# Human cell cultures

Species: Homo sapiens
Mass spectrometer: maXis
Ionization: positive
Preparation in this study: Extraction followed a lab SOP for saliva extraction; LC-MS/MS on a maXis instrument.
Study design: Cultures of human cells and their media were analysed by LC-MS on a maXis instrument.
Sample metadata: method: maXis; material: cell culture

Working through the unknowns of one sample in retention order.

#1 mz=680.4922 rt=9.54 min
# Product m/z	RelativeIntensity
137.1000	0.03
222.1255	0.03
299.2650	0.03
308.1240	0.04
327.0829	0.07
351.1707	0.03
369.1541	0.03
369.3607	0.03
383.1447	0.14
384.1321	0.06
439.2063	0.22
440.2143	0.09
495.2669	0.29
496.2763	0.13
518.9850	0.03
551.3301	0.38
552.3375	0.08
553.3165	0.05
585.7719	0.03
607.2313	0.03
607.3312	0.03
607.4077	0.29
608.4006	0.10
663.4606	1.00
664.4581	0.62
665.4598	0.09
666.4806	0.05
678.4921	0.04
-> Best ion formula, uncertain: C42H67NO4P+. This scan alone may not settle the call.
Annotated peaks: 383.1447: C22H24O4P+ | 439.2063: C26H32O4P+ | 495.2669: C30H40O4P+ | 551.3301: C34H48O4P+ | 663.4606: C42H64O4P+ (loss of NH3) | 664.4581: C41H63NO4P+ (loss of CH4)

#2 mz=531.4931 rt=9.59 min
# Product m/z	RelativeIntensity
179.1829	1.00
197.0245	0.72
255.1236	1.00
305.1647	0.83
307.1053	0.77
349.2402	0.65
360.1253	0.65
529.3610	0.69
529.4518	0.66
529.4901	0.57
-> Best ion formula, uncertain: C32H64N2NaO2+. Another ion of the same compound would help confirm this.

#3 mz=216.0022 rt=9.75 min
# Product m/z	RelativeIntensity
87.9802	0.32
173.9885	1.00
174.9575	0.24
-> Likely inorganic or metal-containing ion.

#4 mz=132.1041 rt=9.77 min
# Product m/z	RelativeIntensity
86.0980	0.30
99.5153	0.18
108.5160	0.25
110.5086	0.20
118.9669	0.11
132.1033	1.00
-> The ion is C6H14NO2+. This scan alone may not settle the call.

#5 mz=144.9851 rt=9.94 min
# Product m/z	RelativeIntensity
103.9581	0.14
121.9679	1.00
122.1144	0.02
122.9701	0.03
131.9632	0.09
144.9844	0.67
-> Best ion formula, uncertain: C5H2N2NaS+. This scan alone may not settle the call. Much of the strong signal is not assigned to this ion.

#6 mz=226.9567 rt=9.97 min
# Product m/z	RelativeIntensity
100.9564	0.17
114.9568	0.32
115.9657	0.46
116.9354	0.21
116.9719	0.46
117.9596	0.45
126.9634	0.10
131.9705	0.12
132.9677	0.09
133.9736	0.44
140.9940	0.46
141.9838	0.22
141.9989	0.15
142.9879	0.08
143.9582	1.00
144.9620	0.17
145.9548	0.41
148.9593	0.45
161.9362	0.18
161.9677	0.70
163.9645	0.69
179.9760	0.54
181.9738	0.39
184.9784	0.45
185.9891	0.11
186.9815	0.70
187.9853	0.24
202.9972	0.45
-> Likely inorganic or metal-containing ion. This scan alone may not settle the call.
